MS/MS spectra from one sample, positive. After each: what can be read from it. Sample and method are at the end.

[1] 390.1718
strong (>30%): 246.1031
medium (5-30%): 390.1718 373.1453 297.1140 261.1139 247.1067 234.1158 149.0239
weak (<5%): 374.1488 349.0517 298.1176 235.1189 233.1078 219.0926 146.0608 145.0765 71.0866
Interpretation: Tentative composition C25H20N5+. Estimated probability 0.66. It comes off at 10.6 min.
Peak assignments: 390.1718: precursor; 297.1140: C19H13N4+ (C6H7N lost); 261.1139: C16H13N4+; 246.1031: C16H12N3+; 234.1158: C16H14N2+•; 219.0926: C15H11N2+

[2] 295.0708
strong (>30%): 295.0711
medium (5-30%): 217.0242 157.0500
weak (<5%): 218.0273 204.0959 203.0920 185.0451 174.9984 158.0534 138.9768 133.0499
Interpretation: Tentative composition C18H16PS+. It comes off at 10.8 min.

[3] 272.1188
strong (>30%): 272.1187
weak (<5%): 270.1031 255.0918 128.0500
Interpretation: Composition C18H14N3+; not identified further. It comes off at 10.8 min.

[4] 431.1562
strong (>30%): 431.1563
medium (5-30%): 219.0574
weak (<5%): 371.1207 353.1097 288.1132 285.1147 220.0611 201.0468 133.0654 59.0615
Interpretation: Tentative composition C30H24OP+. It comes off at 10.8 min.

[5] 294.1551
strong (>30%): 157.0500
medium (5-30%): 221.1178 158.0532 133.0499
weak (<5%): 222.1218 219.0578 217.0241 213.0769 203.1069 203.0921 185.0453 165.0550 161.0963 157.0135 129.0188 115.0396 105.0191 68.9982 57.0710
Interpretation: Likely Triethyl citrate, CCOC(=O)CC(O)(CC(=O)OCC)C(=O)OCC (C12H20O7, [M+NH4]+). Class: Carboxylic acids and derivatives. Estimated probability 0.89. It comes off at 10.9 min.
Structure candidates for C12H20O7 [M+NH4]+, most likely first: Triethyl citrate, CCOC(=O)CC(O)(CC(=O)OCC)C(=O)OCC 0.89; other 0.11
Peak assignments: 203.0921: C9H15O5+ (C3H9NO2 lost)

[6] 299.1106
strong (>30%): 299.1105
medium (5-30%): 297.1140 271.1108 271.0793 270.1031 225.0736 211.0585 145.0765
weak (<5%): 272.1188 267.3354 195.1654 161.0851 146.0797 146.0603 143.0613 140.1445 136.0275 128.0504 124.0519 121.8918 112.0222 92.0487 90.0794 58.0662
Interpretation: Tentative composition C12H20NaO7+. It comes off at 10.9 min.

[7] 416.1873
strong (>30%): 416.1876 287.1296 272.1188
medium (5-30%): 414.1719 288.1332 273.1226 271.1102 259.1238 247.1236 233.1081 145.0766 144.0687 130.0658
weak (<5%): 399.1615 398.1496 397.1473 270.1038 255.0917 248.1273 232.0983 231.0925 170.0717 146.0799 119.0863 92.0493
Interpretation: Fragments with one fitting formula: 145.0766 C9H9N2+, 130.0658 C9H8N+. Possible markers: 130.0658 (indole methylene). No confident formula. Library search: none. It comes off at 11.0 min.

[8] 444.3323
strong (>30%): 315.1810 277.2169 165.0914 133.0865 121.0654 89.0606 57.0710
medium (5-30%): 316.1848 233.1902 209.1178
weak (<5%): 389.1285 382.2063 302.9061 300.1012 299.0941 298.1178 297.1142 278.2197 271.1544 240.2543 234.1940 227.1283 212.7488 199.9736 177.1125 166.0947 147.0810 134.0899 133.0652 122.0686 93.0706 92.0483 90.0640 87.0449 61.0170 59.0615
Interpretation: Likely CC(C)(C)CC(C)(C)c1ccc(OCCOCCOCCOCCOCCO)cc1 (C24H42O6, [M+NH4]+). Class: Benzene and substituted derivatives. Estimated probability 0.75. It comes off at 11.0 min.
Structure candidates for C24H42O6 [M+NH4]+, most likely first: CC(C)(C)CC(C)(C)c1ccc(OCCOCCOCCOCCOCCO)cc1 0.75; other 0.25
Peak assignments: 315.1810: C16H27O6+; 233.1902: C16H25O+; 209.1178: C12H17O3+; 165.0914: C10H13O2+; 121.0654: C8H9O+; 87.0449: C4H7O2+; 57.0710: C4H9+

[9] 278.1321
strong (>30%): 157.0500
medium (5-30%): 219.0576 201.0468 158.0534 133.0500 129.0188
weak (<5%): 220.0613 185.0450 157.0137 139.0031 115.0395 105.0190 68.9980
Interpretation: Likely Triethyl citrate, CCOC(=O)CC(O)(CC(=O)OCC)C(=O)OCC (C12H20O7, [M+H]+). Class: Carboxylic acids and derivatives. The selected precursor is its M+1 isotope peak. Estimated probability 0.85. It comes off at 11.1 min.

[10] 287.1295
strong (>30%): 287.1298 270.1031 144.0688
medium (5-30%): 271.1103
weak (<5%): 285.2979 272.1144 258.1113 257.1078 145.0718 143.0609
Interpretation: Tentative composition C18H15N4+. Estimated probability 0.67. It comes off at 11.1 min.
Peak assignments: 287.1298: precursor; 270.1031: C18H12N3+ (NH3 lost); 144.0688: C9H8N2+•; 143.0609: C9H7N2+

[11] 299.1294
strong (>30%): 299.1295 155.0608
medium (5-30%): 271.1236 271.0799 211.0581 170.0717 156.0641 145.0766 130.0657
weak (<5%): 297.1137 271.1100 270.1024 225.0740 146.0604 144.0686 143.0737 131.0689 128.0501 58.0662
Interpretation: Fragments with one fitting formula: 145.0766 C9H9N2+, 130.0657 C9H8N+. Possible markers: 130.0657 (indole methylene). Candidate ion formulas, none certain: C11H19N6O2S+, score 0.08. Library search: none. It comes off at 11.2 min.

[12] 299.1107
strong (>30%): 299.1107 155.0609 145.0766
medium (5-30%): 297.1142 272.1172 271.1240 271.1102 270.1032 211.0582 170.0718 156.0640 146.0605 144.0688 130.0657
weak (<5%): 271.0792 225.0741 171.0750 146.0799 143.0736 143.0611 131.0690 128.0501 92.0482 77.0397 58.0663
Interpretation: Tentative composition C12H20NaO7+. It comes off at 11.3 min.

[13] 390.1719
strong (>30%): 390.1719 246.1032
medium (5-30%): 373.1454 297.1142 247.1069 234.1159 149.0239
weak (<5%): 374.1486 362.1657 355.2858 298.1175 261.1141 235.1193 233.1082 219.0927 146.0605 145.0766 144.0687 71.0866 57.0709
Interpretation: Tentative composition C25H20N5+. Estimated probability 0.66. It comes off at 11.3 min.
Peak assignments: 390.1719: precursor; 297.1142: C19H13N4+ (C6H7N lost); 261.1141: C16H13N4+; 246.1032: C16H12N3+; 234.1159: C16H14N2+•

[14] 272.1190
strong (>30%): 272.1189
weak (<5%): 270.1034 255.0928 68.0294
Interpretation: Composition C18H14N3+; not identified further. It comes off at 11.3 min.

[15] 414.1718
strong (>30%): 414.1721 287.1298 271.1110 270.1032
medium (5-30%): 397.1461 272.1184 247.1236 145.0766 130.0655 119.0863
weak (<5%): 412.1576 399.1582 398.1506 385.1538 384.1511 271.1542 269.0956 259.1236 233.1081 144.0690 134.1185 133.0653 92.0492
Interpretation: Fragments with one fitting formula: 145.0766 C9H9N2+, 130.0655 C9H8N+, 119.0863 C9H11+. Candidate ion formulas, none certain: C24H26ClN3Na+, score 0.11. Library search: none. It comes off at 11.4 min.

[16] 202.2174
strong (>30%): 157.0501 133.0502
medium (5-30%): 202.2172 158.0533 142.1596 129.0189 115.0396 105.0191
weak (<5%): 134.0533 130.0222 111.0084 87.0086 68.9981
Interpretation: Tentative composition C12H28NO+. The call may need more than this one scan. Some main peaks are unassigned, so the spectrum may be mixed. It comes off at 11.5 min.

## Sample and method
Organism: Homo sapiens
Mass spectrometer: Q Exactive
Run details: material: cultured cells
Data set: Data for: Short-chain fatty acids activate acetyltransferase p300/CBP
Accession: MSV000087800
